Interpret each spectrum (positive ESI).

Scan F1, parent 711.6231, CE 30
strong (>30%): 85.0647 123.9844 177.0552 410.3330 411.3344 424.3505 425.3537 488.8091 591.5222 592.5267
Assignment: Ion formula probably C42H83N2O6+. This ion alone may not settle the call. The spectrum may be mixed. Retention 1131 s.

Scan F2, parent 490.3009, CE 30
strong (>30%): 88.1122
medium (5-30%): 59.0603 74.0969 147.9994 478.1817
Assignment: Small ions: 88.1122 C5H14N+, 59.0603 C2H7N2+. No confident formula. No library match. The spectrum may be mixed. Retention 1131 s.

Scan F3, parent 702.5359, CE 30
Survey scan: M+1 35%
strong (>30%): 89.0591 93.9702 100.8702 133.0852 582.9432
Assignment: Ion formula probably C35H76NO12+. This scan alone may not settle the call. Much of the strong signal is not assigned to this ion. Retention 1132 s.

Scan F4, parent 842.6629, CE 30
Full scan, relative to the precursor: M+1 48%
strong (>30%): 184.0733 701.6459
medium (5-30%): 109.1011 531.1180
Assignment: The ion is C48H93NO8P+. Retention 1133 s.

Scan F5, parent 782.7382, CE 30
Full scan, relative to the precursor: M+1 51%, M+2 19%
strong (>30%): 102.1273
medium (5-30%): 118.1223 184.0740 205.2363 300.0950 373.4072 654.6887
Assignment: Small ions: 118.1223 C6H16NO+, 102.1273 C6H16N+. No confident formula. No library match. Retention 1133 s.

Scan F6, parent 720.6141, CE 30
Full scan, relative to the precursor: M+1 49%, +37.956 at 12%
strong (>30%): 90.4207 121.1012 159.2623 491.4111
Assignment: Ion formula probably C44H82NO6+. This scan alone may not settle the call. Retention 1133 s.

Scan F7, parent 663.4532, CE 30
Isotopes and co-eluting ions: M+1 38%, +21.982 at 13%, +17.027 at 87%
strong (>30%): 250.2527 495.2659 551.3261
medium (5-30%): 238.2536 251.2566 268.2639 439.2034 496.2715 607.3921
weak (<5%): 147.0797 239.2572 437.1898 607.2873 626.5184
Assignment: Likely Tris(2,4-di-tert-butylphenyl)phosphate, CC(C)(C)c1ccc(OP(=O)(Oc2ccc(C(C)(C)C)cc2C(C)(C)C)Oc2ccc(C(C)(C)C)cc2C(C)(C)C)c(C(C)(C)C)c1 (C42H63O4P, [M+H]+). Class: Organic phosphoric acids and derivatives. Retention 1136 s.
Peaks: 551.3261 C34H48O4P+ (loss of C8H16); 495.2659 C30H40O4P+ (loss of C12H24); 439.2034 C26H32O4P+
Candidates for C42H63O4P [M+H]+, with the chance of each: Tris(2,4-di-tert-butylphenyl)phosphate, CC(C)(C)c1ccc(OP(=O)(Oc2ccc(C(C)(C)C)cc2C(C)(C)C)Oc2ccc(C(C)(C)C)cc2C(C)(C)C)c(C(C)(C)C)c1 0.76; tris(3,5-ditert-butylphenyl) phosphate, CC(C)(C)c1cc(OP(=O)(Oc2cc(C(C)(C)C)cc(C(C)(C)C)c2)Oc2cc(C(C)(C)C)cc(C(C)(C)C)c2)cc(C(C)(C)C)c1 0.04; something else 0.20

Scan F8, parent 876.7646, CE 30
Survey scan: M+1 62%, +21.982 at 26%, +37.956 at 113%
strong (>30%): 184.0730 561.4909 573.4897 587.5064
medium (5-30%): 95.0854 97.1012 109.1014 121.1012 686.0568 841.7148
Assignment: Small ions: 121.1012 C9H13+, 109.1014 C8H13+, 97.1012 C7H13+, 95.0854 C7H11+. No confident formula. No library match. Retention 1136 s.

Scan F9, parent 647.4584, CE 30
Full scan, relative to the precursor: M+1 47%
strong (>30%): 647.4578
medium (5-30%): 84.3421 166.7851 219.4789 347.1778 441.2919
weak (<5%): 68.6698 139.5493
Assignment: Ion formula probably C42H64O3P+. Retention 1137 s.

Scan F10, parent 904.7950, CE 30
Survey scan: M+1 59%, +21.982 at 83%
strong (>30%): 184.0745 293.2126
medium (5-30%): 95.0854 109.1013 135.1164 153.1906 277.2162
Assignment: Small ions: 135.1164 C10H15+, 109.1013 C8H13+, 95.0854 C7H11+. No confident formula. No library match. Retention 1137 s.

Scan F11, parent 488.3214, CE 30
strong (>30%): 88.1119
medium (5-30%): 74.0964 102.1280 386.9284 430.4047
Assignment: Small ions: 88.1119 C5H14N+, 74.0964 C4H12N+. Tentative formulas, best first: C25H46NO8+, score 0.47. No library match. The spectrum may be mixed. Retention 1137 s.

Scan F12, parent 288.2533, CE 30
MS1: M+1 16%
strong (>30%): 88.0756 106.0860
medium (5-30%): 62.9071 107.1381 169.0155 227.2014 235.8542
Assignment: Tentative formulas, best first: C16H34NO3+, score 0.70. Top candidate: [M+H]+ of C16H33NO3. If C16H34NO3+: peaks explained: 106.0860 C4H12NO2+, 88.0756 C4H10NO+. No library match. Retention 1139 s.

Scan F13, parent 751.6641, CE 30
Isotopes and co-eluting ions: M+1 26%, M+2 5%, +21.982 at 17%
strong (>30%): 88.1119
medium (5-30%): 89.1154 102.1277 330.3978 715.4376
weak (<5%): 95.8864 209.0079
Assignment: Ion formula probably C46H88NO6+. The selected precursor is its M+1 isotope peak. Retention 1142 s.

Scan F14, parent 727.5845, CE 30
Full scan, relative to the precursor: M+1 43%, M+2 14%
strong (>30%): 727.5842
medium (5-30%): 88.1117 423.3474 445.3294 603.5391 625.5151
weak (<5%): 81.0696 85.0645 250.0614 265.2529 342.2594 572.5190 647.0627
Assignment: Ion formula probably C44H80NaO6+. Retention 1143 s.

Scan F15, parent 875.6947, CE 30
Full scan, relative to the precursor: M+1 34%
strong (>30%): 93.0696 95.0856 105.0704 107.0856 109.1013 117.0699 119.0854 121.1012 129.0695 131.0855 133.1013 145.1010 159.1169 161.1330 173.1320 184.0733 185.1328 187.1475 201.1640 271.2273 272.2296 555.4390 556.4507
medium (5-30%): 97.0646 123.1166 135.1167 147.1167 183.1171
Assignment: Small ions: 173.1320 C13H17+, 159.1169 C12H15+, 147.1167 C11H15+, 145.1010 C11H13+, 135.1167 C10H15+, 133.1013 C10H13+, 131.0855 C10H11+, 129.0695 C10H9+, 123.1166 C9H15+, 121.1012 C9H13+, 119.0854 C9H11+, 117.0699 C9H9+, 109.1013 C8H13+, 107.0856 C8H11+, 97.0646 C6H9O+, 95.0856 C7H11+, 93.0696 C7H9+. No confident formula. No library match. Retention 1146 s.

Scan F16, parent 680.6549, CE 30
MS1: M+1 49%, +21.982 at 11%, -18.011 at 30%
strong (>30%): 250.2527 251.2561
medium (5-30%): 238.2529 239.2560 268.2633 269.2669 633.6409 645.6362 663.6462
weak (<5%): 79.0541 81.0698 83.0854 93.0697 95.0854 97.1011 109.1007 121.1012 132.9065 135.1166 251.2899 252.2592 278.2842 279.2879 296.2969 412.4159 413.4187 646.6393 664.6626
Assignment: Ion C43H86NO4+, likely [M+H]+ of C43H85NO4; structure open. Class: Sphingolipids. Retention 1147 s.
Peaks: 268.2633 C17H34NO+; 250.2527 C17H32N+; 238.2529 C16H32N+

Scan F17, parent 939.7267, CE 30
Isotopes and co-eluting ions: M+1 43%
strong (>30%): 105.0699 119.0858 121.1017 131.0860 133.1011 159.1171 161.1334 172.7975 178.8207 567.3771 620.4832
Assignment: Ion formula probably C61H96NO6+. The selected precursor is its M+1 isotope peak. Retention 1148 s.

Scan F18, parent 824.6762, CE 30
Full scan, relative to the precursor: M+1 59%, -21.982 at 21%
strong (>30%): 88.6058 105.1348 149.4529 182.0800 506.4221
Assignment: Ion formula probably C52H90NO6+. This scan alone may not settle the call. Much of the strong signal is not assigned to this ion. Retention 1149 s.

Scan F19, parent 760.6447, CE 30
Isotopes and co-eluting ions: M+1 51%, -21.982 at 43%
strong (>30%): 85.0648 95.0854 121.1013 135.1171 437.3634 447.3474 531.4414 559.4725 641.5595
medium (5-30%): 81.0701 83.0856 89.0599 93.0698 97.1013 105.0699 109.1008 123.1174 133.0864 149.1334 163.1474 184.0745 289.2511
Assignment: The ion is C47H86NO6+. Class: Glycerolipids. Retention 1150 s.
Peaks: 559.4725 C36H63O4+; 289.2511 C20H33O+; 184.0745 C12H10NO+; 163.1474 C12H19+; 135.1171 C10H15+; 123.1174 C9H15+; 121.1013 C9H13+; 109.1008 C8H13+; 105.0699 C8H9+; 97.1013 C7H13+; 95.0854 C7H11+; 93.0698 C7H9+; 85.0648 C5H9O+; 83.0856 C6H11+; 81.0701 C6H9+

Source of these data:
Organism or sample type: Caenorhabditis elegans
Mass spectrometer: Thermo Orbitrap ID-X Tribrid
Run details: material: whole worms (day 1 adults); genotype: wild type; time: day 1 adult; medium: NGM plates with OP50, 51 mM NaCl; method: positive mode lipidomics, C18; sample source: C.Elegans tissue
Study: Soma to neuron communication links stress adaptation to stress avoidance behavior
